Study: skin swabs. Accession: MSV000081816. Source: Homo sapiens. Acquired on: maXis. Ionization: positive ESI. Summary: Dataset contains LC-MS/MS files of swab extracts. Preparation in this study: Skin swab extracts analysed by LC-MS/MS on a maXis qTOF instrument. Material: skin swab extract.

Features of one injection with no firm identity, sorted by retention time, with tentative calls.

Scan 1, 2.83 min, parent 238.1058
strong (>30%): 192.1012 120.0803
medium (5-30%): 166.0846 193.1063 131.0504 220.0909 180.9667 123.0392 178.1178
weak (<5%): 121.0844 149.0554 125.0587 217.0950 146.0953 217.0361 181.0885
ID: [M+H]+ of C12H15NO4; best candidate, uncertain: N-lactoyl-phenylalanine, CC(O)C(=O)NC(Cc1ccccc1)C(=O)O. Class: Carboxylic acids and derivatives.
Assigned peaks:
  120.0803 = C8H10N+
  125.0587 = C7H9O2+
  131.0504 = C9H7O+
  146.0953 = C10H12N+
  166.0846 = C9H12NO2+
  192.1012 = C11H14NO2+
Chance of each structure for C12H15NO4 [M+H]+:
  59% N-lactoyl-phenylalanine, CC(O)C(=O)NC(Cc1ccccc1)C(=O)O
  7% 3-hydroxypropionyl phenylalanine, O=C(CCO)NC(Cc1ccccc1)C(=O)O
  34% other

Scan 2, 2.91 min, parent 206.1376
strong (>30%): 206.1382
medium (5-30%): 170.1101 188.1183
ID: The ion is C9H20NO4+. This scan alone may not settle the call.

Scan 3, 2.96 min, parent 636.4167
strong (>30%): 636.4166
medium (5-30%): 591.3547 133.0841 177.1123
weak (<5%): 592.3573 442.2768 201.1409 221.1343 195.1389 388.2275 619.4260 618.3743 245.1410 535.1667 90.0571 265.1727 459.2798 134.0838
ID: Mass differences fit C2H7N to 591.3547.

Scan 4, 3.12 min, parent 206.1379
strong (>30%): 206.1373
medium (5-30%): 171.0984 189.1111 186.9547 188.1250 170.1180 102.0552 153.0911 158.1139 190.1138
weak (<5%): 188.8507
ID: The ion is C9H20NO4+. This scan alone may not settle the call.

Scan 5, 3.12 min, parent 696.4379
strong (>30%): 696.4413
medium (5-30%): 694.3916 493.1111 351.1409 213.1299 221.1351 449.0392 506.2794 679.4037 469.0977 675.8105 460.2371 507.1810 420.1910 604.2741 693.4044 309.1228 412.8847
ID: Ion formula probably C30H66NO16+. This scan alone may not settle the call.

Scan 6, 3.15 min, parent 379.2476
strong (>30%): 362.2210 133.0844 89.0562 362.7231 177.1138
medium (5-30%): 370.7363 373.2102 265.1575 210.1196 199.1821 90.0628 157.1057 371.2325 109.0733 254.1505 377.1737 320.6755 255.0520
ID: Mass differences fit NH3 to 362.2210, C6H12O6 to 199.1821.

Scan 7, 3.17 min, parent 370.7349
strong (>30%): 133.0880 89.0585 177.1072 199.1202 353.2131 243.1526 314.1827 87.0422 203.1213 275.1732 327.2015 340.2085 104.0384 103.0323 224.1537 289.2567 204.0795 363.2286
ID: Low-mass fragments fit 89.0585 C4H9O2+, 87.0422 C4H7O2+. Possible markers: 89.0585 (polyethylene glycol unit).

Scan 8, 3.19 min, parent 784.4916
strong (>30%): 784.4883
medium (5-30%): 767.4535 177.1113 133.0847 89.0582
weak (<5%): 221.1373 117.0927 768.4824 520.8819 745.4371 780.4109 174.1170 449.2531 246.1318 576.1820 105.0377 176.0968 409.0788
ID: Ion formula probably C34H74NO18+.
